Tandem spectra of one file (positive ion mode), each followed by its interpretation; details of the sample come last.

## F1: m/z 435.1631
125.094 19 / 227.128 75 C12H19O4+ / 235.133 25 C14H19O3+ / 245.137 48 / 317.140 20 C18H21O5+
347.113 20 C18H19O7+ loss of C2H9NaO2 / 377.161 80 C20H25O7+ loss of H3NaO2 / 397.216 25 / 415.231 70 / 435.165 1000 C20H28NaO9+ (precursor)
Tentative composition C20H28NaO9+. A better scan would help confirm this. (p = 0.75). Retention time: 3.5 min.

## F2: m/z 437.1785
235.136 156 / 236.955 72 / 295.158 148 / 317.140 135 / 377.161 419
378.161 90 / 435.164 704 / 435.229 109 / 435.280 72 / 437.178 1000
Tentative composition C20H30NaO9+. A better scan would help confirm this. Retention time: 3.5 min.

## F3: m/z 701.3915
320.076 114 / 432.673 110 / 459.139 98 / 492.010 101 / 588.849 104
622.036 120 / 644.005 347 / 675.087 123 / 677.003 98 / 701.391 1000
Tentative composition C30H62NaO16+. This ion alone may not settle the call. Retention time: 2.8 min.

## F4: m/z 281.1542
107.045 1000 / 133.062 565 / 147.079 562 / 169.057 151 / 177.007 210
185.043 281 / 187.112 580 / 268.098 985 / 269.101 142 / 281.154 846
Tentative composition C19H21O2+. A better scan would help confirm this. Much of the strong signal is not assigned to this ion. Retention time: 2.8 min.

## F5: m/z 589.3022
81.029 33 / 337.111 42 C14H17N4O6+ / 343.166 1000 / 344.170 252 / 345.170 47
464.223 70 C31H30NO3+ / 465.219 49 C30H29N2O3+ / 466.227 74 C26H32N3O5+ / 467.241 90 / 589.302 995 C33H41N4O6+ (precursor)
[M+H]+ of C33H40N4O6; best candidate, uncertain: C=CC1=C(C)C(CC2=NC(=Cc3[nH]c(CC4NC(=O)C(C)=C4CC)c(C)c3CCC(=O)O)C(CCC(=O)O)=C2C)NC1=O. Class: Tetrapyrroles and derivatives. (p = 0.55). Retention time: 3.1 min.
Ranked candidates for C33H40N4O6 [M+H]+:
  55% C=CC1=C(C)C(CC2=NC(=Cc3[nH]c(CC4NC(=O)C(C)=C4CC)c(C)c3CCC(=O)O)C(CCC(=O)O)=C2C)NC1=O
  45% something else

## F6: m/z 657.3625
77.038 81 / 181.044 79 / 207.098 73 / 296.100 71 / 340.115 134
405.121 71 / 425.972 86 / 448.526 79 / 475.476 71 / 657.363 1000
Tentative composition C28H58NaO15+. This ion alone may not settle the call. Retention time: 2.7 min.

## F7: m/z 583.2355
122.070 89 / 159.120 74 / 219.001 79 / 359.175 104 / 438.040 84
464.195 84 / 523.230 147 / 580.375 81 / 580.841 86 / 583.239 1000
Tentative composition C26H40NaO13+. A better scan would help confirm this. Retention time: 3.6 min.

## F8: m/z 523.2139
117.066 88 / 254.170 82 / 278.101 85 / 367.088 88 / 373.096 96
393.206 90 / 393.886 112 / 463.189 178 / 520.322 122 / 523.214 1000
Tentative composition C24H36NaO11+. A better scan would help confirm this. Retention time: 3.6 min.

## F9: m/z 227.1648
105.030 122 / 107.080 109 / 123.078 140 / 133.102 150 C10H13+ loss of C3H10O3 / 171.846 112
179.963 106 / 184.969 140 / 191.143 109 C13H19O+ loss of 2 H2O / 209.152 1000 C13H21O2+ loss of H2O / 227.165 274 C13H23O3+ (precursor)
Likely formula C13H22O3 ([M+H]+, ion C13H23O3+). (p = 0.76). Retention time: 2.8 min.

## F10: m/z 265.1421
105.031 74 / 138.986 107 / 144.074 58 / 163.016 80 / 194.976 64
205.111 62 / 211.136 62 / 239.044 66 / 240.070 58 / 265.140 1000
Ion formula C15H21O4+; adduct and structure open. A better scan would help confirm this. Retention time: 2.8 min.

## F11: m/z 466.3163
159.116 75 C12H15+ / 261.109 83 / 319.255 98 / 337.256 188 C17H37O6+ / 338.258 171
412.286 1000 C26H38NO3+ loss of 3 H2O / 413.286 142 / 430.297 617 C26H40NO4+ loss of 2 H2O / 431.296 156 / 448.305 171 C26H42NO5+ loss of H2O
Likely formula C26H43NO6 ([M+H]+, ion C26H44NO6+). Class: Steroids and steroid derivatives. (p = 0.76). Retention time: 3.4 min.

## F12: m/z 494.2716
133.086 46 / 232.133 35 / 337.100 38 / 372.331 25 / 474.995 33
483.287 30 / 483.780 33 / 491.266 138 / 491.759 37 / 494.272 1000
Tentative composition C26H40NO8+. This ion alone may not settle the call. Retention time: 2.9 min.

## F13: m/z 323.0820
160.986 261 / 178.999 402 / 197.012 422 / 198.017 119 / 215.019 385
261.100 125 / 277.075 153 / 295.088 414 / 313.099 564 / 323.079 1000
Mass differences fit CO to 295.088, CH2O2 to 277.075. Retention time: 3.4 min.

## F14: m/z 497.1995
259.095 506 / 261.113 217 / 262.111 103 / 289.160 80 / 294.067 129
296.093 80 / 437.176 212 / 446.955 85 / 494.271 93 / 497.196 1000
Tentative composition C22H34NaO11+. A better scan would help confirm this. Retention time: 3.5 min.

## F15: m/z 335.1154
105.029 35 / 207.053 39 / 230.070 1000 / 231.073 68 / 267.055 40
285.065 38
Tentative formulas, best first: C15H19N4O3S+ (score 0.13, explains 100%). Retention time: 3.0 min.

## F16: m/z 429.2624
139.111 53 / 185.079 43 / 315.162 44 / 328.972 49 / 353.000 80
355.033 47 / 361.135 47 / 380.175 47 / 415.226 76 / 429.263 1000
Ion formula C24H38NaO5+; adduct and structure open. This ion alone may not settle the call. Retention time: 3.5 min.

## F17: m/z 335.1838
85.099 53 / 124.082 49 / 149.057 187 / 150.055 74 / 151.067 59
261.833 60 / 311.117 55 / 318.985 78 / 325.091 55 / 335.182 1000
Tentative composition C17H28NaO5+. This ion alone may not settle the call. Retention time: 3.3 min.

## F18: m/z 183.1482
130.964 74 / 140.050 62 / 141.957 337 / 148.965 62 / 156.092 65
156.137 1000 C9H18NO+ loss of HCN / 159.967 213 / 160.056 91 / 161.079 68 / 168.125 71
Likely formula C10H18N2O ([M+H]+, ion C10H19N2O+). (p = 0.76). Retention time: 3.0 min.

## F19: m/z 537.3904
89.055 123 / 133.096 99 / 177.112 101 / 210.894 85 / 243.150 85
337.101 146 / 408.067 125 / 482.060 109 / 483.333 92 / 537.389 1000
Ion formula C30H53N2O6+; adduct and structure open. A better scan would help confirm this. Retention time: 3.2 min.

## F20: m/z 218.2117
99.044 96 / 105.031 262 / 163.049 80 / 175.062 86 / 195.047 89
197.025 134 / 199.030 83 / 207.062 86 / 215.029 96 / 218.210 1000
Tentative composition C12H28NO2+. A better scan would help confirm this. Retention time: 2.9 min.

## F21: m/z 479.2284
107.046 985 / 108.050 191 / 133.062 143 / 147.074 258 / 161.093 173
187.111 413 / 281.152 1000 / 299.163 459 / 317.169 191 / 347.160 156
Ion formula C25H35O9+; adduct and structure open. A better scan would help confirm this. Much of the strong signal is not assigned to this ion. Retention time: 2.8 min.

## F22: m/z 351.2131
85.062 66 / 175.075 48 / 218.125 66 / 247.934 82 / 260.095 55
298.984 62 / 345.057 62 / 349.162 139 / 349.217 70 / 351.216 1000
Tentative composition C18H32NaO5+. A better scan would help confirm this. Retention time: 3.2 min.

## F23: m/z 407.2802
243.135 184 / 271.170 129 / 335.237 154 C24H31O+ loss of H8O4 / 336.240 90 / 353.246 1000 C24H33O2+ loss of 3 H2O
354.251 232 / 371.259 317 C24H35O3+ loss of 2 H2O / 372.261 102 / 389.272 303 / 407.286 115
[M+H]+ of C24H38O5; best candidate, uncertain: 3-alpha-7-beta-12-keto, CC(CCC(=O)O)C1CCC2C3C(O)CC4CC(O)CCC4(C)C3CC(=O)C12C. (p = 0.59). Retention time: 3.5 min.
Ranked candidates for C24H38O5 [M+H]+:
  59% 3-alpha-7-beta-12-keto, CC(CCC(=O)O)C1CCC2C3C(O)CC4CC(O)CCC4(C)C3CC(=O)C12C
  4% 3alpha,12beta-Dihydroxy-11-oxo-5beta-cholan-24-oic Acid, CC(CCC(=O)O)C1CCC2C3CCC4CC(O)CCC4(C)C3C(=O)C(O)C12C
  3% 3alpha,9alpha-Dihydroxy-11-oxo-5beta-cholan-24-oic Acid, CC(CCC(=O)O)C1CCC2C3CCC4CC(O)CCC4(C)C3(O)C(=O)CC12C
  3% CC(CCC(=O)O)C1CCC2C3C(O)C(=O)C4CC(O)CCC4(C)C3CCC12C
  31% something else

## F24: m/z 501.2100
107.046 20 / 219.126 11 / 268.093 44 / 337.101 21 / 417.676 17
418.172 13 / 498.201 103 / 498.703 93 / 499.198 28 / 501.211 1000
Ion formula C25H34NaO9+; adduct and structure open. This ion alone may not settle the call. Retention time: 2.8 min.

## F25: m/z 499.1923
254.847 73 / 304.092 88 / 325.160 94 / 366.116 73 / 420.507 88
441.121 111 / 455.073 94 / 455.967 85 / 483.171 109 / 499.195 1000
Tentative composition C25H32NaO9+. This ion alone may not settle the call. Retention time: 2.8 min.

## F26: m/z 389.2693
193.122 113 C12H17O2+ / 245.154 112 C16H21O2+ / 271.169 165 C18H23O2+ / 317.229 97 / 335.237 411 C24H31O+ loss of 3 H2O
353.248 1000 C24H33O2+ loss of 2 H2O / 354.253 216 / 371.258 420 C24H35O3+ loss of H2O / 372.259 96 / 389.269 404 C24H37O4+ (precursor)
[M+H-H2O]+ of C24H38O5; best candidate, uncertain: 7-Ketodeoxycholic acid, CC(CCC(=O)O)C1CCC2C3C(=O)CC4CC(O)CCC4(C)C3CC(O)C12C. Class: Steroids and steroid derivatives. (p = 0.69). Retention time: 3.5 min.
Ranked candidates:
  69% 7-Ketodeoxycholic acid, CC(CCC(=O)O)C1CCC2C3C(=O)CC4CC(O)CCC4(C)C3CC(O)C12C as [M+H-H2O]+
  4% CC(CCC(=O)O)C1CCC2C3=CCC4CC(O)CCC4(C)C3=CC(O)C21C as [M+H]+
  27% something else

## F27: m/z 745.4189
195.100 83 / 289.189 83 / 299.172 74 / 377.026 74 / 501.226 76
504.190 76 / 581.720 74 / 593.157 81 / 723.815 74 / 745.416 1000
Tentative composition C32H66NaO17+. This ion alone may not settle the call. Retention time: 2.8 min.

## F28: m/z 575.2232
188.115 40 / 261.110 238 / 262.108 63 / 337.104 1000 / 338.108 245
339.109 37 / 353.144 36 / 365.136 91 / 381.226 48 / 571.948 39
Tentative composition C31H36NaO9+. (p = 0.60). Retention time: 3.4 min.

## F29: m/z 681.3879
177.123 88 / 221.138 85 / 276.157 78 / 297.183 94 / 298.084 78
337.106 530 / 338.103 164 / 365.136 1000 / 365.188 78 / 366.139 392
Unassigned. Retention time: 3.1 min.

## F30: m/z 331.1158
149.036 115 / 149.059 1000 C9H9O2+ / 150.066 129 / 151.038 76 C8H7O3+ / 209.116 64
293.053 67 / 294.044 73 / 295.221 67 / 313.224 67 / 331.115 936 C18H19O6+ (precursor)
Likely formula C18H18O6 ([M+H]+, ion C18H19O6+). Class: Benzene and substituted derivatives. A better scan would help confirm this. (p = 0.92). Retention time: 3.5 min.
Ranked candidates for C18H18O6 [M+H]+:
  15% O=C(OCCOCCOC(=O)c1ccc(O)cc1)c1ccccc1 (in silico)
  6% O=C(OCCOCCOC(=O)c1ccccc1O)c1ccccc1 (in silico)
  79% something else

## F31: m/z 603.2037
81.031 70 C3H6NaO+ / 181.055 184 / 184.100 73 / 290.128 107 / 420.182 73
422.739 83 / 436.221 96 / 513.313 86 / 542.142 91 / 603.202 1000 C28H36NaO13+ (precursor)
Tentative composition C28H36NaO13+. (p = 0.54). Retention time: 2.8 min.

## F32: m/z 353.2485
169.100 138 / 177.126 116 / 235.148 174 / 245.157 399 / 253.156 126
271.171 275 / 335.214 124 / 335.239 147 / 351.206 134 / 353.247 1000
Ion formula C24H33O2+; adduct and structure open. A better scan would help confirm this. Retention time: 3.5 min.

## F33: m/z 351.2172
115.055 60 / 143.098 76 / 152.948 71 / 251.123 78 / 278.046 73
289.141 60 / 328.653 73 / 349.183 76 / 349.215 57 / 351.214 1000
Tentative composition C18H32NaO5+. A better scan would help confirm this. Retention time: 3.2 min.

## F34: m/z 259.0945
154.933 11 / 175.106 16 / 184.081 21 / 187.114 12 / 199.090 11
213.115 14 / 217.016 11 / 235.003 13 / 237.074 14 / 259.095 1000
Tentative composition C13H16NaO4+. A better scan would help confirm this. Retention time: 3.6 min.

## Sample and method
Organism or sample type: Homo sapiens
MS platform: maXis
This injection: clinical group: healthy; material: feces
Dataset: DrugMetabolism
Keywords: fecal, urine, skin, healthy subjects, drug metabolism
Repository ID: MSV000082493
